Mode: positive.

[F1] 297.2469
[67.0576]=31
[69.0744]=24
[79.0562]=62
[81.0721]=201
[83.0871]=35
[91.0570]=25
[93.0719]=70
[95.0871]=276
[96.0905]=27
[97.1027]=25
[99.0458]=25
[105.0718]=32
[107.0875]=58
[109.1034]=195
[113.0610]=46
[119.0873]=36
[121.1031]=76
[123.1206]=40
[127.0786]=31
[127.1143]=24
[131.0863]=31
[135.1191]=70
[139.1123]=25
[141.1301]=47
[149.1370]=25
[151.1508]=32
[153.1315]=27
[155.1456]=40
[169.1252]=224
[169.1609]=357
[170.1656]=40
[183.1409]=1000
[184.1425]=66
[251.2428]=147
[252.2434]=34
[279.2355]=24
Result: Mass differences fit CH2O2 to 251.2428. By mass alone: 95.0871 C7H11+. No confident formula. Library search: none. RT = 424 s

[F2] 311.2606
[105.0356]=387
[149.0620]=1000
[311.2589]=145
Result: Best ion formula, uncertain: C19H35O3+. Another ion of the same compound would help confirm this. Much of the strong signal is not assigned to this ion. RT = 461 s

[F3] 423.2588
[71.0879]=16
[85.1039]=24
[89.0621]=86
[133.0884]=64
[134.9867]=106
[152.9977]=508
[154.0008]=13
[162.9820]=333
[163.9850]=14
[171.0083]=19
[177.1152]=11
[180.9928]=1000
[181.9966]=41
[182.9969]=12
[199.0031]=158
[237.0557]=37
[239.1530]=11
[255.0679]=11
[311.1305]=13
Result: Best ion formula, uncertain: C19H36N4NaO5+. This spectrum alone may not be enough to confirm it. Much of the strong signal is not assigned to this ion. RT = 453 s

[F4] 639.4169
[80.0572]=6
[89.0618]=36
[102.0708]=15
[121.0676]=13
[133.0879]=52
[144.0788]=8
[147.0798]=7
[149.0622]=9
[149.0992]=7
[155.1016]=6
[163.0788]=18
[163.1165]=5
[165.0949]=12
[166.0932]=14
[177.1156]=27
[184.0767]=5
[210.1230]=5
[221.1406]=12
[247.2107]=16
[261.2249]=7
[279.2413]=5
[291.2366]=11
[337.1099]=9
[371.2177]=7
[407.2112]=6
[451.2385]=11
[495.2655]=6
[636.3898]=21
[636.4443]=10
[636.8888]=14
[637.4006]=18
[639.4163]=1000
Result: Best ion formula, uncertain: C33H60NaO10+. A better scan would help confirm this. RT = 427 s

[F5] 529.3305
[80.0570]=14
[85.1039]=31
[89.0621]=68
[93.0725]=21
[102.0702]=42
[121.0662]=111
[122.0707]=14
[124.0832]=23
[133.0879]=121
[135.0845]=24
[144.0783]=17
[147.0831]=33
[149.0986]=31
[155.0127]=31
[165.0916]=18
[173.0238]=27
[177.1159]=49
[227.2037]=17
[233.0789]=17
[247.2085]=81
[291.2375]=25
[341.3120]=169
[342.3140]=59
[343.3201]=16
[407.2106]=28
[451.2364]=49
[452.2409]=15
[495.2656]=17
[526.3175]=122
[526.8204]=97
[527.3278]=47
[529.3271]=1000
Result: Ion formula C26H51NaO7P+; adduct and structure open. Another ion of the same compound would help confirm this. RT = 425 s

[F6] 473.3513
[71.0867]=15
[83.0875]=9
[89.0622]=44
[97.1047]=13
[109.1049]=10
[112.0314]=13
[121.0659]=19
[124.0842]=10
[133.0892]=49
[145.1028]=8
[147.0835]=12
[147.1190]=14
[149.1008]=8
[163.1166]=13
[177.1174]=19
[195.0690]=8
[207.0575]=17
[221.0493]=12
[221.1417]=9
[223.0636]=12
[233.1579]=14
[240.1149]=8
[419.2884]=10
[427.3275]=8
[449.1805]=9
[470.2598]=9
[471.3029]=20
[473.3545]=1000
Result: By mass alone: 145.1028 C11H13+, 71.0867 C5H11+. No confident formula. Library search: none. RT = 428 s

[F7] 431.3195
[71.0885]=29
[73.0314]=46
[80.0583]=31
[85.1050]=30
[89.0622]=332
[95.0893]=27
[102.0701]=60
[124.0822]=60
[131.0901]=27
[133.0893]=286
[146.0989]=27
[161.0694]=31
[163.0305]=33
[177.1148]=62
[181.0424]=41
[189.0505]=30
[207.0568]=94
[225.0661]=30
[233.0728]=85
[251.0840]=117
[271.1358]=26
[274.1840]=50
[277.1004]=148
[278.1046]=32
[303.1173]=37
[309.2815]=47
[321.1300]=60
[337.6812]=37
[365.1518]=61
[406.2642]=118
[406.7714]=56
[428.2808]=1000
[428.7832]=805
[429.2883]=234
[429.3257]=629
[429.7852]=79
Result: Best ion formula, uncertain: C27H43O4+. This spectrum alone may not be enough to confirm it. Much of the strong signal is not assigned to this ion. RT = 442 s

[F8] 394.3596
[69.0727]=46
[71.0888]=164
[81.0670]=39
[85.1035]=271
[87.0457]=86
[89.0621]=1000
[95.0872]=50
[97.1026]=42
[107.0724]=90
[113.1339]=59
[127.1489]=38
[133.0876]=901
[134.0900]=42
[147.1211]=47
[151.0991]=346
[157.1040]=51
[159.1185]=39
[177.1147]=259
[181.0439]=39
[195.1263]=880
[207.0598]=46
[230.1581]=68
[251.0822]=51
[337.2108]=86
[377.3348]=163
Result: Mass differences fit NH3 to 377.3348. By mass alone: 113.1339 C8H17+, 95.0872 C7H11+, 87.0457 C4H7O2+. No confident formula. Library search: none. RT = 459 s

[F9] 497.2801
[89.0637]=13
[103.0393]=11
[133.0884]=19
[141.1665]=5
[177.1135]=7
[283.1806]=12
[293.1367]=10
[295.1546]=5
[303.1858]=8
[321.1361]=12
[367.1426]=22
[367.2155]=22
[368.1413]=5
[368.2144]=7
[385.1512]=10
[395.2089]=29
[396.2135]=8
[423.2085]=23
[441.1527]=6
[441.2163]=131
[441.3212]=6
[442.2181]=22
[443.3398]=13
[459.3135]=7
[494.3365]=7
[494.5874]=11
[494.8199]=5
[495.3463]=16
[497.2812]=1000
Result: Mass differences fit C4H8 to 441.2163. By mass alone: 103.0393 C4H7O3+. No confident formula. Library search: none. RT = 463 s

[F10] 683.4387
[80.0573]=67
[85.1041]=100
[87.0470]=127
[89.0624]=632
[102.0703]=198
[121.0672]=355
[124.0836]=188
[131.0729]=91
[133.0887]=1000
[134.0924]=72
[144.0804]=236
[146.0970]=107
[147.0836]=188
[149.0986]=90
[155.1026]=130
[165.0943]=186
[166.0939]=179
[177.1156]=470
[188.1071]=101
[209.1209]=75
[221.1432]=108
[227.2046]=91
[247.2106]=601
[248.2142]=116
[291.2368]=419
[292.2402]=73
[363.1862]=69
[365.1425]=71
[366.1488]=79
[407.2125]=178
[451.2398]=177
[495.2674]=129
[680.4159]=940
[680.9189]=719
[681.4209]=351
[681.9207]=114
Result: Best ion formula, uncertain: C35H64NaO11+. A better scan would help confirm this. RT = 419 s

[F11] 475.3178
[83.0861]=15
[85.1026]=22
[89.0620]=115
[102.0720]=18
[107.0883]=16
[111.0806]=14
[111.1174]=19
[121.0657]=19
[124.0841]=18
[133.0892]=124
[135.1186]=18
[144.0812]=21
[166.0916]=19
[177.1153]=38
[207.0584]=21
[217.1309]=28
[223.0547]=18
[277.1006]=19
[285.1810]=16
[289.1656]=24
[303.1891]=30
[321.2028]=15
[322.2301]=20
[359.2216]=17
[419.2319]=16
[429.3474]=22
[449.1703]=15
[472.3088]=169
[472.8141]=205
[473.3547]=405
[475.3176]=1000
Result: Best ion formula, uncertain: C27H43N2O5+. This spectrum alone may not be enough to confirm it. RT = 433 s

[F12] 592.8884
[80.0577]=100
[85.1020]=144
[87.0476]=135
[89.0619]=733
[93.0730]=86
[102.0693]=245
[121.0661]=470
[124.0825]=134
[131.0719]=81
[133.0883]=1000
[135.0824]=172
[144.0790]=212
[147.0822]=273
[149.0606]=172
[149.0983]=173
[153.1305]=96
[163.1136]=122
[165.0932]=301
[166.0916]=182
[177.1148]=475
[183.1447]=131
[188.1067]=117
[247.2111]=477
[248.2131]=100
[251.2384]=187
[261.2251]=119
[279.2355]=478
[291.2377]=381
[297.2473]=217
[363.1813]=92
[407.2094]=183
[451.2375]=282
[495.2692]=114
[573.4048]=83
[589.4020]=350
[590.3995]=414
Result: By mass alone: 121.0661 C8H9O+, 85.1020 C6H13+. No confident formula. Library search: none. RT = 426 s

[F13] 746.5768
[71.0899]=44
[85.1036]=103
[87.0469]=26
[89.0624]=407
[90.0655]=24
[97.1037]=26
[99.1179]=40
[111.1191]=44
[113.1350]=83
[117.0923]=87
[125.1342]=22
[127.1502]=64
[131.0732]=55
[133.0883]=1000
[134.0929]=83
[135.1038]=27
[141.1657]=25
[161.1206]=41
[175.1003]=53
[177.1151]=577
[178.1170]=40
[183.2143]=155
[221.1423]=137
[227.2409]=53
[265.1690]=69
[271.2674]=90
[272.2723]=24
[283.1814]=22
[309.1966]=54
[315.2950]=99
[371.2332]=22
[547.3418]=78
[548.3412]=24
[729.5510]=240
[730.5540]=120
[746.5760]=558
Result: Mass differences fit NH3 to 729.5510. By mass alone: 117.0923 C6H13O2+. No confident formula. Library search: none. RT = 439 s

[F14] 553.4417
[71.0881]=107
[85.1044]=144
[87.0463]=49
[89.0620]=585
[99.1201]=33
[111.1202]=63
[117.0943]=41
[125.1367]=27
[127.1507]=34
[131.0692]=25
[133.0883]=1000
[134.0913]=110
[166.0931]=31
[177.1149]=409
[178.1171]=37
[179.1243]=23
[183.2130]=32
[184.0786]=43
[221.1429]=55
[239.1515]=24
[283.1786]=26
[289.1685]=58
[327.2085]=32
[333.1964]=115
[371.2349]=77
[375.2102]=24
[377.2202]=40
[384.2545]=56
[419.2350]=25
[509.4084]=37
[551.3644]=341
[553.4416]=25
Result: Best ion formula, uncertain: C28H61N2O8+. Another ion of the same compound would help confirm this. RT = 437 s

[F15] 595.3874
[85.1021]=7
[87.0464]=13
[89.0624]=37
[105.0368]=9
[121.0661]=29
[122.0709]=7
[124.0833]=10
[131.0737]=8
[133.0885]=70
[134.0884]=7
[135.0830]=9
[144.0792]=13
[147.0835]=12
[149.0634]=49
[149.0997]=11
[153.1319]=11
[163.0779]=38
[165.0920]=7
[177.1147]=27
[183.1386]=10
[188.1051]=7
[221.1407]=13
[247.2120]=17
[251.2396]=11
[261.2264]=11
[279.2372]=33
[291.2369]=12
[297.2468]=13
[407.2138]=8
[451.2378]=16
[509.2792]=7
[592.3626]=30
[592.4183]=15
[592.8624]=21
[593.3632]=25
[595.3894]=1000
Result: Best ion formula, uncertain: C31H56NaO9+. A better scan would help confirm this. RT = 428 s

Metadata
Organism: Homo sapiens
Acquired on: maXis
Preparation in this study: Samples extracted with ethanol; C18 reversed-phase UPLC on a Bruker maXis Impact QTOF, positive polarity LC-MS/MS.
Method: C18 RP-UPLC maXis Impact positive mode
Material: feces
Clinical group: healthy late preterm infant
